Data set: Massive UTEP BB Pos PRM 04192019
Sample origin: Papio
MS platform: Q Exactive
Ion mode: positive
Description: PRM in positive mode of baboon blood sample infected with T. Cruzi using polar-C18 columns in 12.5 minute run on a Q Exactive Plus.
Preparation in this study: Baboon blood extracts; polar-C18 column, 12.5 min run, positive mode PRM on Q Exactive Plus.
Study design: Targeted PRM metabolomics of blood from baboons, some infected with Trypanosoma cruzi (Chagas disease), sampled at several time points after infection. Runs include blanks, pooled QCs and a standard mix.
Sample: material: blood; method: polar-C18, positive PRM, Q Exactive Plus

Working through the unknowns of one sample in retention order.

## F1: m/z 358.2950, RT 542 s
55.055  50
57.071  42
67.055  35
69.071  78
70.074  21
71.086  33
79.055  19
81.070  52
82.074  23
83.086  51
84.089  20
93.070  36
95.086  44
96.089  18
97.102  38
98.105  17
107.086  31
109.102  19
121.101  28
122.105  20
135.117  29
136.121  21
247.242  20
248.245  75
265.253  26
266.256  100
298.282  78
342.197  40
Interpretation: Ion formula C20H40NO4+; adduct and structure open. A better scan would help confirm this.
Peak formulas, by exact mass: m/z 55.055 C4H7+; m/z 57.071 C4H9+; m/z 67.055 C5H7+; m/z 69.071 C5H9+; m/z 71.086 C5H11+; m/z 79.055 C6H7+; m/z 81.070 C6H9+; m/z 83.086 C6H11+; m/z 93.070 C7H9+; m/z 95.086 C7H11+; m/z 97.102 C7H13+; m/z 107.086 C8H11+; m/z 109.102 C8H13+; m/z 121.101 C9H13+; m/z 135.117 C10H15+; m/z 247.242 C18H31+ loss of C2H9NO4; m/z 265.253 C18H33O+ loss of C2H7NO3

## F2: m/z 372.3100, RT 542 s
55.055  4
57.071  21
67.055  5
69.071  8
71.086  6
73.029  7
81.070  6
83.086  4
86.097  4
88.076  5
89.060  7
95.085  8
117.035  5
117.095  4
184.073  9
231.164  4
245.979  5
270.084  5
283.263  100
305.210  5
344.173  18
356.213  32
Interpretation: Best ion formula, uncertain: C21H42NO4+.
Peak formulas, by exact mass: m/z 55.055 C4H7+; m/z 57.071 C4H9+; m/z 67.055 C5H7+; m/z 69.071 C5H9+; m/z 71.086 C5H11+; m/z 73.029 C3H5O2+; m/z 81.070 C6H9+; m/z 83.086 C6H11+; m/z 86.097 C5H12N+; m/z 88.076 C4H10NO+; m/z 95.085 C7H11+; m/z 283.263 C18H35O2+ loss of C3H7NO2

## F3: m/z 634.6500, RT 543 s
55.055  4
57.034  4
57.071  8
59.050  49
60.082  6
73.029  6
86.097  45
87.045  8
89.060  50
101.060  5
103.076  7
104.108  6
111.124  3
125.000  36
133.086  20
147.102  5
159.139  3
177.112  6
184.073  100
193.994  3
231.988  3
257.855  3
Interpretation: Fragments with one fitting formula: 104.108 C5H14NO+, 89.060 C4H9O2+, 87.045 C4H7O2+, 86.097 C5H12N+, 73.029 C3H5O2+, 60.082 C3H10N+, 59.050 C3H7O+, 57.071 C4H9+. Commonly read as 89.060 (polyethylene glycol unit), though other structures fit.

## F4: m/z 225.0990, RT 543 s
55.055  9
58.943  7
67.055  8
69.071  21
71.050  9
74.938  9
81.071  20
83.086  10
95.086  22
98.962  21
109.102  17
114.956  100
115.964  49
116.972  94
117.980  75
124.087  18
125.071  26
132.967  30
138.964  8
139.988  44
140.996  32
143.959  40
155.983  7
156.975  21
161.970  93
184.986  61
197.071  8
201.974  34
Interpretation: Reads as inorganic or metal-containing ion. A better scan would help confirm this.

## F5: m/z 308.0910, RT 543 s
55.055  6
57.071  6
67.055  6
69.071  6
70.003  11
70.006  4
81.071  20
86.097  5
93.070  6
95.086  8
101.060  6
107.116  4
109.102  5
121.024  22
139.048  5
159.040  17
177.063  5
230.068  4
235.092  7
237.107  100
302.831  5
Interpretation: Best ion formula, uncertain: C18H14NO4+. A better scan would help confirm this. Much of the strong signal is not assigned to this ion.

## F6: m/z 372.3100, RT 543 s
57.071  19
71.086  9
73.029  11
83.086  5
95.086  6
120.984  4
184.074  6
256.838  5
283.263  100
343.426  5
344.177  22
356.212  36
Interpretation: Best ion formula, uncertain: C21H42NO4+. A better scan would help confirm this.
Peak formulas, by exact mass: m/z 57.071 C4H9+; m/z 71.086 C5H11+; m/z 73.029 C3H5O2+; m/z 83.086 C6H11+; m/z 95.086 C7H11+; m/z 283.263 C18H35O2+ loss of C3H7NO2

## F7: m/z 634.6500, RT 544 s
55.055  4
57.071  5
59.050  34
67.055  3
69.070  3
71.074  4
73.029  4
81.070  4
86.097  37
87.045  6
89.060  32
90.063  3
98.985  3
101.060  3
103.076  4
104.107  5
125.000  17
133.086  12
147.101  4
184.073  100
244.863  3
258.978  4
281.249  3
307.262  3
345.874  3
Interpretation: Fragments with one fitting formula: 89.060 C4H9O2+, 87.045 C4H7O2+, 86.097 C5H12N+, 59.050 C3H7O+, 57.071 C4H9+. Commonly read as 89.060 (polyethylene glycol unit), though other structures fit.

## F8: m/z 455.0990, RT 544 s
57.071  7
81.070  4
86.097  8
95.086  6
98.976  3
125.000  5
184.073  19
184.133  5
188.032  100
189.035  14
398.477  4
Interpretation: Fragments with one fitting formula: 95.086 C7H11+, 86.097 C5H12N+, 57.071 C4H9+.
